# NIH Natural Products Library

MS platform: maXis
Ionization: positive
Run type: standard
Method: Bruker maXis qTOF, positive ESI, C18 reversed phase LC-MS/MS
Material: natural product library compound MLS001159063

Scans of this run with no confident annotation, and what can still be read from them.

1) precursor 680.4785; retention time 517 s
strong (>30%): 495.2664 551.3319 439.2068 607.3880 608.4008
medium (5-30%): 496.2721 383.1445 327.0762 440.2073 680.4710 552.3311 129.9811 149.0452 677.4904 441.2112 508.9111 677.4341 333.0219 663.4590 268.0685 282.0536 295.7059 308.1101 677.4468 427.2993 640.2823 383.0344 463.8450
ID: [M+NH4]+ of C42H63O4P, probably Tris(2,4-di-tert-butylphenyl)phosphate, CC(C)(C)c1ccc(OP(=O)(Oc2ccc(C(C)(C)C)cc2C(C)(C)C)Oc2ccc(C(C)(C)C)cc2C(C)(C)C)c(C(C)(C)C)c1. Likely class: Organic phosphoric acids and derivatives. Estimated probability 0.81.
Possible structures for C42H63O4P [M+NH4]+ (probability): Tris(2,4-di-tert-butylphenyl)phosphate, CC(C)(C)c1ccc(OP(=O)(Oc2ccc(C(C)(C)C)cc2C(C)(C)C)Oc2ccc(C(C)(C)C)cc2C(C)(C)C)c(C(C)(C)C)c1: 81% | something else: 19%
Annotated peaks: 327.0762: C18H16O4P+ | 383.1445: C22H24O4P+ | 439.2068: C26H32O4P+ | 495.2664: C30H40O4P+ | 551.3319: C34H48O4P+ | 552.3311: C33H47NO4P+ | 607.3880: C38H56O4P+ | 663.4590: C42H64O4P+

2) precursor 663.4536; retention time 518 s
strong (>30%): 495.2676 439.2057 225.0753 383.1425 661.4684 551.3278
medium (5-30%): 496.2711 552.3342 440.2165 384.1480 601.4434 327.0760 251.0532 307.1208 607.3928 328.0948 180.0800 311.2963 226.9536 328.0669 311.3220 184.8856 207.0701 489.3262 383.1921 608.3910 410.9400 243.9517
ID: Tentatively Tris(2,4-di-tert-butylphenyl)phosphate, CC(C)(C)c1ccc(OP(=O)(Oc2ccc(C(C)(C)C)cc2C(C)(C)C)Oc2ccc(C(C)(C)C)cc2C(C)(C)C)c(C(C)(C)C)c1 (C42H63O4P, [M+H]+). Estimated probability 0.50.
Possible structures for C42H63O4P [M+H]+ (probability): Tris(2,4-di-tert-butylphenyl)phosphate, CC(C)(C)c1ccc(OP(=O)(Oc2ccc(C(C)(C)C)cc2C(C)(C)C)Oc2ccc(C(C)(C)C)cc2C(C)(C)C)c(C(C)(C)C)c1: 50% | tris(2,5-ditert-butylphenyl) phosphate, CC(C)(C)c1ccc(C(C)(C)C)c(OP(=O)(Oc2cc(C(C)(C)C)ccc2C(C)(C)C)Oc2cc(C(C)(C)C)ccc2C(C)(C)C)c1: 5% | tris(3,4-ditert-butylphenyl) phosphate, CC(C)(C)c1ccc(OP(=O)(Oc2ccc(C(C)(C)C)c(C(C)(C)C)c2)Oc2ccc(C(C)(C)C)c(C(C)(C)C)c2)cc1C(C)(C)C: 4% | tris(2,3-ditert-butylphenyl) phosphate, CC(C)(C)c1cccc(OP(=O)(Oc2cccc(C(C)(C)C)c2C(C)(C)C)Oc2cccc(C(C)(C)C)c2C(C)(C)C)c1C(C)(C)C: 3% | tris(3,5-ditert-butylphenyl) phosphate, CC(C)(C)c1cc(OP(=O)(Oc2cc(C(C)(C)C)cc(C(C)(C)C)c2)Oc2cc(C(C)(C)C)cc(C(C)(C)C)c2)cc(C(C)(C)C)c1: 3% | something else: 35%
Annotated peaks: 327.0760: C18H16O4P+ | 383.1425: C22H24O4P+ | 439.2057: C26H32O4P+ | 495.2676: C30H40O4P+ | 551.3278: C34H48O4P+ | 607.3928: C38H56O4P+

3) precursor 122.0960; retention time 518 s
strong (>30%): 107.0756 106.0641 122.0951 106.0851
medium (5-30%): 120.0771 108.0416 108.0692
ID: The ion is C8H12N+. A better scan would help confirm this. Much of the strong signal is not assigned to this ion.

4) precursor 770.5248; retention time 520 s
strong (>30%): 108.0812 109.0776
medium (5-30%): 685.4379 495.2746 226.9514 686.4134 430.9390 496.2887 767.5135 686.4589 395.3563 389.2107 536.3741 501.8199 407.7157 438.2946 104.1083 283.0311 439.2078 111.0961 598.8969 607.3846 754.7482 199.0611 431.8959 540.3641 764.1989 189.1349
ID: Small ions: 109.0776 C6H9N2+, 104.1083 C5H14NO+.

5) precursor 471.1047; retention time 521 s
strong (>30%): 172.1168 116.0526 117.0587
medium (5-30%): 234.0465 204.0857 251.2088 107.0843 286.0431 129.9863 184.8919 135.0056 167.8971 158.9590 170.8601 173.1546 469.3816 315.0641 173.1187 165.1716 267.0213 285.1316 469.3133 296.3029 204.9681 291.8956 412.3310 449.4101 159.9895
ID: Formula candidates: C19H23N2O10S+ (78% of fragment height).

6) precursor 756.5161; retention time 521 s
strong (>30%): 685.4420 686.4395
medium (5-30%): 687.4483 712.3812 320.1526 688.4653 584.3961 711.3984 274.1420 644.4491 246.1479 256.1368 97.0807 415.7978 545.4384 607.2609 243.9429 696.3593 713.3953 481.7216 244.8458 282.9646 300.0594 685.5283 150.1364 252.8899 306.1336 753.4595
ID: Formula candidates: C41H75NO9P+ (64% of fragment height).

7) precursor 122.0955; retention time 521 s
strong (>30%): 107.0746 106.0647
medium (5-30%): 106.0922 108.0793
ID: Tentatively N,N-Dimethylaniline, CN(C)c1ccccc1 (C8H11N, [M+H]+). Likely class: Pyridines and derivatives. Estimated probability 0.58.
Possible structures for C8H11N [M+H]+ (probability): N,N-Dimethylaniline, CN(C)c1ccccc1: 58% | 2,4,6-Trimethylpyridine, Cc1cc(C)nc(C)c1: 5% | something else: 37%
Annotated peaks: 106.0647: C7H8N+

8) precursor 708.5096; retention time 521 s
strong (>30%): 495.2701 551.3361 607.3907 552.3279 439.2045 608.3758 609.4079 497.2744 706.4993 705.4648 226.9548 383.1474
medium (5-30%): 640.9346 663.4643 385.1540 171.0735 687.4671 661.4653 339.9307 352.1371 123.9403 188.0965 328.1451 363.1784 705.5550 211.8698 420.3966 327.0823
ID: Unknown.

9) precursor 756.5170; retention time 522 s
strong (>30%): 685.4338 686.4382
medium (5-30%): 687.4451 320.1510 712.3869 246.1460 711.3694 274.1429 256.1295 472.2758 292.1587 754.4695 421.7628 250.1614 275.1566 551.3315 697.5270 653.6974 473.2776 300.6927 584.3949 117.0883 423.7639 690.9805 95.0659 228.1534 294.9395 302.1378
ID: Formula candidates: C41H75NO9P+ (74% of fragment height).

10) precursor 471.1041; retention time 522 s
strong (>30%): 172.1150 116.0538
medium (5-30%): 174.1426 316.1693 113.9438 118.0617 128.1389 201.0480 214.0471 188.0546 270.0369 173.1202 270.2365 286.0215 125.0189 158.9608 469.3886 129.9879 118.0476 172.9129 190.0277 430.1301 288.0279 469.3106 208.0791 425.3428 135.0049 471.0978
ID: Formula candidates: C23H23N2O5S2+ (79% of fragment height).

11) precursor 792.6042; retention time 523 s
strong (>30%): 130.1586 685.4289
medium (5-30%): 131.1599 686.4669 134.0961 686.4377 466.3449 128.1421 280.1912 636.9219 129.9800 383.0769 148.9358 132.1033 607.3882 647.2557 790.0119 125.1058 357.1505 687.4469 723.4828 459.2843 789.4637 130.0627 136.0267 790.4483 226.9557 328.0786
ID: Small ions: 130.1586 C8H20N+, 128.1421 C8H18N+.

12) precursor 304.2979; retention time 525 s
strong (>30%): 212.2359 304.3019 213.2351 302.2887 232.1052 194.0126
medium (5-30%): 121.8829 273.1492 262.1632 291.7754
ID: Tentatively Benzododecinium, CCCCCCCCCCCC[N+](C)(C)Cc1ccccc1 or a related isomer (C21H38N, [M]+). Much of the strong signal is not assigned to this ion.

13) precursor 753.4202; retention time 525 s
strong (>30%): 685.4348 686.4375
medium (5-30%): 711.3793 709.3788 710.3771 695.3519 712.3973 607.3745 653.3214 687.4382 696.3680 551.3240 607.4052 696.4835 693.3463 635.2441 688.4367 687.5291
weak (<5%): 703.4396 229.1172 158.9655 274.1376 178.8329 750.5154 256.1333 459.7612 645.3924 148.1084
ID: Neutral losses: C3H6 to 711.3793.

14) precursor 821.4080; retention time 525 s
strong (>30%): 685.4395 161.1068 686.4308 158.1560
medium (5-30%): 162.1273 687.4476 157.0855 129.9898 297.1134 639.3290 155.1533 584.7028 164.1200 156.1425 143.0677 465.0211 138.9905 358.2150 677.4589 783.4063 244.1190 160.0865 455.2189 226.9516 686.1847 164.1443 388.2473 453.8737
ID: Small ions: 158.1560 C9H20NO+, 155.1533 C9H19N2+.

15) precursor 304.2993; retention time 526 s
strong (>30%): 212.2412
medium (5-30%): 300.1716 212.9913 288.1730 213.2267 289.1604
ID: Ion formula probably C21H38N+. Much of the strong signal is not assigned to this ion.

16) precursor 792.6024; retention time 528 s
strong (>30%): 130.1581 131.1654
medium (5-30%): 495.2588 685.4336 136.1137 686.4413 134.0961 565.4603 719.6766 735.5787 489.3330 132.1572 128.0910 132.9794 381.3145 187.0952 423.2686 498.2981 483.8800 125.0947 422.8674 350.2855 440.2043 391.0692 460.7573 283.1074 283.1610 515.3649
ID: Small ions: 136.1137 C9H14N+, 130.1581 C8H20N+.

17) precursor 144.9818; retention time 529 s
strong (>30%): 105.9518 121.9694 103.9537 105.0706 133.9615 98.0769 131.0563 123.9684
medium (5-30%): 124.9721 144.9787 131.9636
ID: Reads as inorganic or metal-containing ion. A better scan would help confirm this. Estimated probability 0.78.

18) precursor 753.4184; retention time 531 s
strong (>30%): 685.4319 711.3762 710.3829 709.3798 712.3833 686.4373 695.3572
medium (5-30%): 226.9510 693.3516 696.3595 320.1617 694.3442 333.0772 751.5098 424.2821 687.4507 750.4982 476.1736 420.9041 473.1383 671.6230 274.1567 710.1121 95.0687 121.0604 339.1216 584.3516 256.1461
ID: Neutral losses: C3H6 to 711.3762, C3H9N to 694.3442.

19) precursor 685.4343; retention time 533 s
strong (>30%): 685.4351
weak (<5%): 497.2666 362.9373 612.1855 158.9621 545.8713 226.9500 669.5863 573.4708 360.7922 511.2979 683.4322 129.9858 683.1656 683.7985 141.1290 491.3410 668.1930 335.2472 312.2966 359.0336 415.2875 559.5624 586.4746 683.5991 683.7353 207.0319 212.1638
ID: Ion formula probably C42H63NaO4P+. Another ion of the same compound would help confirm this.
